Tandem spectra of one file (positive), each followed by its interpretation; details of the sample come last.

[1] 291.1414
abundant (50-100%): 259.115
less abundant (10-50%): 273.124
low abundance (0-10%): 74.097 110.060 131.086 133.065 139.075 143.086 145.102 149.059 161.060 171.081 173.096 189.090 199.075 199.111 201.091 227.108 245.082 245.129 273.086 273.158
Precursor loses CH4O to 259.115. By mass alone: 145.102 C11H13+. Tentative formulas, best first: C17H23O2S+, score 0.49. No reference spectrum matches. It comes off at 119 s.

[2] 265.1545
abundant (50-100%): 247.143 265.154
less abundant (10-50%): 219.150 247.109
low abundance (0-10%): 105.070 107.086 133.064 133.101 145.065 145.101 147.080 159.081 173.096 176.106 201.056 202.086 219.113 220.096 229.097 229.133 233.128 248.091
Composition C14H21N2O3+; not identified further. It comes off at 120 s.

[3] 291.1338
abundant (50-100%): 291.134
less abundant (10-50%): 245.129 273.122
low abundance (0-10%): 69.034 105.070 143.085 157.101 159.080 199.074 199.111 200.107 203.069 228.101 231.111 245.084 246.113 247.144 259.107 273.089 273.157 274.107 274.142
Composition C15H19N2O4+; not identified further. It comes off at 121 s.
Peaks: 291.134 C15H19N2O4+ (precursor) | 259.107 C14H15N2O3+ | 247.144 C14H19N2O2+ | 246.113 C14H16NO3+ | 245.129 C14H17N2O2+ | 200.107 C13H14NO+ | 199.111 C14H15O+ | 159.080 C11H11O+ | 157.101 C12H13+ | 143.085 C11H11+ | 105.070 C8H9+ | 69.034 C4H5O+

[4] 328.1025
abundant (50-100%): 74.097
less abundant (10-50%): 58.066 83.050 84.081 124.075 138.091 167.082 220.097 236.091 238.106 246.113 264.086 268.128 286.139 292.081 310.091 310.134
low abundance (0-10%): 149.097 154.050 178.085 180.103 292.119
Ion formula probably C14H18NO8+. It comes off at 122 s.
Peaks: 220.097 C12H14NO3+ | 180.103 C10H14NO2+ | 154.050 C7H8NO3+ | 149.097 C10H13O+ | 138.091 C8H12NO+ | 124.075 C7H10NO+ | 84.081 C5H10N+ | 83.050 C5H7O+ | 74.097 C4H12N+ | 58.066 C3H8N+

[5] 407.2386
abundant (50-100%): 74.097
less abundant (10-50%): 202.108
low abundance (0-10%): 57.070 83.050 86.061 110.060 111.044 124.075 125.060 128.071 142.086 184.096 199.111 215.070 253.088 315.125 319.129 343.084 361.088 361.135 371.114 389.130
Ion formula probably C18H35N2O8+. This ion alone may not settle the call. It comes off at 122 s.
Peaks: 202.108 C9H16NO4+ | 184.096 C9H14NO3+ | 142.086 C7H12NO2+ | 128.071 C6H10NO2+ | 125.060 C7H9O2+ | 111.044 C6H7O2+ | 86.061 C4H8NO+ | 83.050 C5H7O+ | 74.097 C4H12N+ | 57.070 C4H9+

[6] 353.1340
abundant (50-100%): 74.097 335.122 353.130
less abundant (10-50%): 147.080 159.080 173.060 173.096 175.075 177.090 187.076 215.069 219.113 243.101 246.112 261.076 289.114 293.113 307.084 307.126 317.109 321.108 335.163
Composition C16H21N2O7+; not identified further. This ion alone may not settle the call. It comes off at 122 s.
Peaks: 261.076 C14H13O5+ | 219.113 C12H15N2O2+ | 187.076 C12H11O2+ | 175.075 C11H11O2+ | 173.096 C12H13O+ | 173.060 C11H9O2+ | 159.080 C11H11O+ | 147.080 C10H11O+ | 74.097 C4H12N+

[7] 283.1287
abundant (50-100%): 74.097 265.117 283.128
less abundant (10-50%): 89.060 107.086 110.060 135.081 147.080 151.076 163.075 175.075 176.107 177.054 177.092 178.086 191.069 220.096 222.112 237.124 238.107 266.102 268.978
Ion formula probably C13H19N2O5+. It comes off at 123 s.
Peaks: 283.128 C13H19N2O5+ (precursor) | 238.107 C12H16NO4+ | 237.124 C12H17N2O3+ | 178.086 C10H12NO2+ | 177.092 C11H13O2+ | 177.054 C10H9O3+ | 176.107 C11H14NO+ | 175.075 C11H11O2+ | 163.075 C10H11O2+ | 151.076 C9H11O2+ | 147.080 C10H11O+ | 135.081 C9H11O+ | 110.060 C6H8NO+ | 107.086 C8H11+ | 89.060 C4H9O2+ | 74.097 C4H12N+

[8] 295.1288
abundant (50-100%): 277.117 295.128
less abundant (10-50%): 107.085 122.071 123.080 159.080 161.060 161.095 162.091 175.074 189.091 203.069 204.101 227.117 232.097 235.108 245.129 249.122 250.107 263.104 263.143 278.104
Composition C14H19N2O5+; not identified further. This scan alone may not settle the call. It comes off at 124 s.

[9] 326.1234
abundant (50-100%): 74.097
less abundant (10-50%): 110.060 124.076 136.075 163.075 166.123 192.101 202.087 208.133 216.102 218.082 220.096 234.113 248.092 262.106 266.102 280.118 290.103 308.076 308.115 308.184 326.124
C15H20NO7+; most likely C15H19NO7 as [M+H]+. No structure assigned. It comes off at 124 s.
Peaks: 326.124 C15H20NO7+ (precursor) | 290.103 C15H16NO5+ | 280.118 C14H18NO5+ | 266.102 C13H16NO5+ | 248.092 C13H14NO4+ | 234.113 C13H16NO3+ | 218.082 C12H12NO3+ | 216.102 C13H14NO2+ | 208.133 C12H18NO2+ | 202.087 C12H12NO2+ | 166.123 C10H16NO+ | 163.075 C10H11O2+ | 136.075 C8H10NO+ | 124.076 C7H10NO+ | 110.060 C6H8NO+ | 74.097 C4H12N+

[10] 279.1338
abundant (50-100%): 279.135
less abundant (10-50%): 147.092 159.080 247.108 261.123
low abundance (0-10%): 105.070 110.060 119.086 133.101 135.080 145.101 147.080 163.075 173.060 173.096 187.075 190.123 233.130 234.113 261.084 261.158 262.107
Ion formula probably C14H19N2O4+. It comes off at 125 s.
Peaks: 279.135 C14H19N2O4+ (precursor) | 247.108 C13H15N2O3+ | 234.113 C13H16NO3+ | 233.130 C13H17N2O2+ | 190.123 C12H16NO+ | 187.075 C12H11O2+ | 173.096 C12H13O+ | 173.060 C11H9O2+ | 159.080 C11H11O+ | 147.092 C9H11N2+ | 147.080 C10H11O+ | 145.101 C11H13+ | 135.080 C9H11O+ | 133.101 C10H13+ | 119.086 C9H11+ | 110.060 C6H8NO+ | 105.070 C8H9+

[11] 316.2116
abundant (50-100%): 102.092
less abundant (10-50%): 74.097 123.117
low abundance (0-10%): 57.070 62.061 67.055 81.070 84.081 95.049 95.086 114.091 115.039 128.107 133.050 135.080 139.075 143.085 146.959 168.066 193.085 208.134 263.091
C16H30NO5+; most likely C16H29NO5 as [M+H]+. No structure assigned. It comes off at 125 s.
Peaks: 128.107 C7H14NO+ | 123.117 C9H15+ | 115.039 C5H7O3+ | 114.091 C6H12NO+ | 102.092 C5H12NO+ | 84.081 C5H10N+ | 81.070 C6H9+ | 74.097 C4H12N+ | 62.061 C2H8NO+
Candidates for C16H29NO5 [M+H]+, with the chance of each: COC(=O)CCC(=O)OCCN1C(C)(C)CC(O)CC1(C)C, p=0.11 | CC1(C)CC(OC(=O)CCCC(=O)O)CC(C)(C)N1CCO (in silico), p=0.03 | COC(=O)CCC(=O)OC1CC(C)(C)N(CCO)C(C)(C)C1 (in silico), p=0.03 | other, p=0.83

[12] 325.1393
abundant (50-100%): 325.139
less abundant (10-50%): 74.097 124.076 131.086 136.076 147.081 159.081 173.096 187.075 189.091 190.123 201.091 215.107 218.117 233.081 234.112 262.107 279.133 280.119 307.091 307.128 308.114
Ion formula probably C15H21N2O6+. This scan alone may not settle the call. It comes off at 125 s.
Peaks: 325.139 C15H21N2O6+ (precursor) | 308.114 C15H18NO6+ | 280.119 C14H18NO5+ | 234.112 C13H16NO3+ | 233.081 C13H13O4+ | 218.117 C13H16NO2+ | 215.107 C14H15O2+ | 201.091 C13H13O2+ | 190.123 C12H16NO+ | 189.091 C12H13O2+ | 187.075 C12H11O2+ | 173.096 C12H13O+ | 159.081 C11H11O+ | 147.081 C10H11O+ | 136.076 C8H10NO+ | 131.086 C10H11+ | 124.076 C7H10NO+ | 74.097 C4H12N+

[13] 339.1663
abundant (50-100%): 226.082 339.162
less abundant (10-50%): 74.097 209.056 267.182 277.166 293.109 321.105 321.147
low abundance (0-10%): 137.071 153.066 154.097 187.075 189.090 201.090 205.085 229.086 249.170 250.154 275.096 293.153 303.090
By mass alone: 74.097 C4H12N+. No confident formula. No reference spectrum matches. It comes off at 126 s.

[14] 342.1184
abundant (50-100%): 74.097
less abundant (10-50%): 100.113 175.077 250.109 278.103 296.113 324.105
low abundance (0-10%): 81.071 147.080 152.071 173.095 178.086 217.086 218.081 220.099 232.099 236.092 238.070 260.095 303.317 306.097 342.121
C15H20NO8+; most likely C15H19NO8 as [M+H]+. No structure assigned. It comes off at 127 s.
Peaks: 342.121 C15H20NO8+ (precursor) | 306.097 C15H16NO6+ | 296.113 C14H18NO6+ | 278.103 C14H16NO5+ | 250.109 C13H16NO4+ | 236.092 C12H14NO4+ | 218.081 C12H12NO3+ | 217.086 C13H13O3+ | 178.086 C10H12NO2+ | 175.077 C11H11O2+ | 152.071 C8H10NO2+ | 147.080 C10H11O+ | 100.113 C6H14N+ | 81.071 C6H9+ | 74.097 C4H12N+

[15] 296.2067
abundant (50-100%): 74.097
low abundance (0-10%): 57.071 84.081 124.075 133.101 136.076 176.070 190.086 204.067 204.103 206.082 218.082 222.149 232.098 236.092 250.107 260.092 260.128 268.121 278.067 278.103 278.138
By mass alone: 74.097 C4H12N+. Tentative formulas, best first: C13H30NO6+, score 0.32. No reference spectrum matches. It comes off at 127 s.

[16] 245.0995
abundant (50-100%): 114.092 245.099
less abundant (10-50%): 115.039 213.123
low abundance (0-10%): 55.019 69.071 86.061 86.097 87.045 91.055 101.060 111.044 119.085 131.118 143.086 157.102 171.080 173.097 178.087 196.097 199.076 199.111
Composition C9H18NaO6+; not identified further. This ion alone may not settle the call. It comes off at 128 s.

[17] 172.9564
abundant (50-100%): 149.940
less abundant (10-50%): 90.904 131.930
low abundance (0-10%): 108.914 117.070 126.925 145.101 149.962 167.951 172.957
Likely inorganic or metal-containing ion. It comes off at 128 s.

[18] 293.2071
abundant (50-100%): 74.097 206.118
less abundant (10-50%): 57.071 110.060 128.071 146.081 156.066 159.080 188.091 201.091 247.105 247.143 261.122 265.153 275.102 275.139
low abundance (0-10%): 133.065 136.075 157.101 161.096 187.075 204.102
By mass alone: 146.081 C6H12NO3+, 74.097 C4H12N+. No confident formula. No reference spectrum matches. It comes off at 128 s.

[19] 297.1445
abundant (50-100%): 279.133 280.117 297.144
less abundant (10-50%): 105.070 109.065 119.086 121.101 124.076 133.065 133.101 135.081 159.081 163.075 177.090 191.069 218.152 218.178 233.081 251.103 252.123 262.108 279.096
Ion formula probably C14H21N2O5+. This scan alone may not settle the call. It comes off at 129 s.
Peaks: 297.144 C14H21N2O5+ (precursor) | 262.108 C14H16NO4+ | 252.123 C13H18NO4+ | 251.103 C12H15N2O4+ | 233.081 C13H13O4+ | 163.075 C10H11O2+ | 159.081 C11H11O+ | 135.081 C9H11O+ | 133.101 C10H13+ | 133.065 C9H9O+ | 124.076 C7H10NO+ | 121.101 C9H13+ | 119.086 C9H11+ | 109.065 C7H9O+ | 105.070 C8H9+

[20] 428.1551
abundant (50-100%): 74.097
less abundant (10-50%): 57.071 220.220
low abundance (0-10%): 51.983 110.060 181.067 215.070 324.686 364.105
By mass alone: 110.060 C6H8NO+, 74.097 C4H12N+. No confident formula. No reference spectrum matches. It comes off at 130 s.

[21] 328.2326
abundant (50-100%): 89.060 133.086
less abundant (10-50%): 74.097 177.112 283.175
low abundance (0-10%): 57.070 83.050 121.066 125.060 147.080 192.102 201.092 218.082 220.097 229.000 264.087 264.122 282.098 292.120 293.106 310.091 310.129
Ion formula probably C14H34NO7+. This scan alone may not settle the call. It comes off at 131 s.
Peaks: 283.175 C12H27O7+ | 177.112 C8H17O4+ | 147.080 C10H11O+ | 133.086 C6H13O3+ | 125.060 C7H9O2+ | 121.066 C8H9O+ | 89.060 C4H9O2+ | 83.050 C5H7O+ | 57.070 C4H9+

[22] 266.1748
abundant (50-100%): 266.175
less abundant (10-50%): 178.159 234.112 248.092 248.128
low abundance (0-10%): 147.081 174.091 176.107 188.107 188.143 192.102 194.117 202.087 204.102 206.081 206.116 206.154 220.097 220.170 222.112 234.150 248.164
Composition C15H24NO3+; not identified further. It comes off at 137 s.

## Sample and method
Source given for the study: environmental samples
MS platform: Q Exactive
Sample: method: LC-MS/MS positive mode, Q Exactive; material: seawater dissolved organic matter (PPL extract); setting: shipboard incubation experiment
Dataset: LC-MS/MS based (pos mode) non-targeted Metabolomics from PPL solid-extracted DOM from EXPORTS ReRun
Keywords: dom, EXPORTS, Marine Metabolomics
